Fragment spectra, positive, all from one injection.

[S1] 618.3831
89.060,0.321 [C4H9O2+] 97.101,0.281 [C7H13+] 125.096,0.457 [C8H13O+] 189.112,0.472 [C9H17O4+] 227.127,1.000 [C12H19O4+] 397.221,0.339 [C21H33O7+] 413.254,0.535 [C22H37O7+] 415.233,0.327 [C21H35O8+] 583.347,0.384 [C31H51O10+ (loss of H2O + NH3)] 618.378,0.279 [precursor]
ID: Ion formula probably C31H56NO11+. RT = 6.2 min

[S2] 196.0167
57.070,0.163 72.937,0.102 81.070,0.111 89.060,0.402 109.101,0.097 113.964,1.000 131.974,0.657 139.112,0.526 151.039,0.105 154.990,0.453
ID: Probably not a sample metabolite as such: iron adduct ion, FeC6H10N3O+. A better scan would help confirm this. RT = 6.3 min

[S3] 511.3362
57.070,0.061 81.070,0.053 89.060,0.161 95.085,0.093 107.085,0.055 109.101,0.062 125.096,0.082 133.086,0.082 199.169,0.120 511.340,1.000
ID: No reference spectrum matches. Formula candidates: C27H47N2O7+, score 0.18. Low-mass fragments fit 133.086 C6H13O3+, 125.096 C8H13O+, 109.101 C8H13+, 107.085 C8H11+, 95.085 C7H11+, 89.060 C4H9O2+, 81.070 C6H9+, 57.070 C4H9+. RT = 6.2 min

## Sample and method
Source given for the study: built environment
Mass spectrometer: Q Exactive
Study design: Surfaces in office, research and teaching buildings were swabbed to profile the chemical makeup of the built environment. The design compares building types and surface materials, with blanks, pooled QC and standards as controls.
Sample: surface location: floor_Office; extract: 50% ethanol; material: linoleum surface swab; method: C18 positive ESI Q Exactive Plus; setting: research building
Project: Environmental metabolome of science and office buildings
